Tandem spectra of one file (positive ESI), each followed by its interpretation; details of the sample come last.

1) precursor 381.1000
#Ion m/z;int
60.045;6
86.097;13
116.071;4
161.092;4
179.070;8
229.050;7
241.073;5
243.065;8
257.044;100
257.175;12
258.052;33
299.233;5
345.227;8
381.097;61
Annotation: By mass alone: 86.097 C5H12N+, 60.045 C2H6NO+. It comes off at 36.4 min.

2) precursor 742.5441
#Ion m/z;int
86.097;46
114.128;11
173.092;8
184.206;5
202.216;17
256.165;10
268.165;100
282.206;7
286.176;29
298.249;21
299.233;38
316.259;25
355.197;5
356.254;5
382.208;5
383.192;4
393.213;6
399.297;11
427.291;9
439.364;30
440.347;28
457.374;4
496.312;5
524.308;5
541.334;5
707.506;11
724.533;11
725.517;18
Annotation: Neutral losses: NH3 to 725.517, H2O to 724.533, H2O + NH3 to 707.506. Fragment formulas: 316.259 C16H34N3O3+, 299.233 C16H31N2O3+, 298.249 C16H32N3O2+, 286.176 C13H24N3O4+, 268.165 C13H22N3O3+, 86.097 C5H12N+. Tentatively Aspercryptin A2, CCCCCCCCCCC(CO)NC(=O)C(CC(N)=O)NC(=O)C(CCCCCC)NC(=O)C(NC(=O)C(NC(=O)C(C)N)C(C)O)C(C)CC or a related isomer (C37H71N7O8, [M+H]+). It comes off at 36.4 min.
Possible structures for C37H71N7O8 [M+H]+ (probability): Aspercryptin A2, CCCCCCCCCCC(CO)NC(=O)C(CC(N)=O)NC(=O)C(CCCCCC)NC(=O)C(NC(=O)C(NC(=O)C(C)N)C(C)O)C(C)CC, p=0.41 | none of these, p=0.59

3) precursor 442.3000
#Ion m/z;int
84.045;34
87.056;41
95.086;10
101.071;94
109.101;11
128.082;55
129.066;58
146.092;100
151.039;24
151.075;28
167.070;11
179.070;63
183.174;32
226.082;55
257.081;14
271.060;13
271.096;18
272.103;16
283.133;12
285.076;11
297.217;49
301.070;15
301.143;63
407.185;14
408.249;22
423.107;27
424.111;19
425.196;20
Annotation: By mass alone: 146.092 C5H12N3O2+, 129.066 C5H9N2O2+, 128.082 C5H10N3O+, 109.101 C8H13+, 101.071 C4H9N2O+, 95.086 C7H11+, 87.056 C3H7N2O+, 84.045 C4H6NO+. Commonly read as 84.045 (glutamate or glutamine fragment), though other structures fit. It comes off at 36.4 min.

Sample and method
Organism or sample type: Aspergillus nidulans
Mass spectrometer: Q Exactive
Study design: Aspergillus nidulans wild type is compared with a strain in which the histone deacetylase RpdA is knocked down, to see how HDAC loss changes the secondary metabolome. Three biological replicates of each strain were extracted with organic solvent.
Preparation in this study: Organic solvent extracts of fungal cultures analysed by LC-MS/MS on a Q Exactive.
Extract: organic solvent extract
Strain: FGSC A4
Genotype: rpdA knockdown
Data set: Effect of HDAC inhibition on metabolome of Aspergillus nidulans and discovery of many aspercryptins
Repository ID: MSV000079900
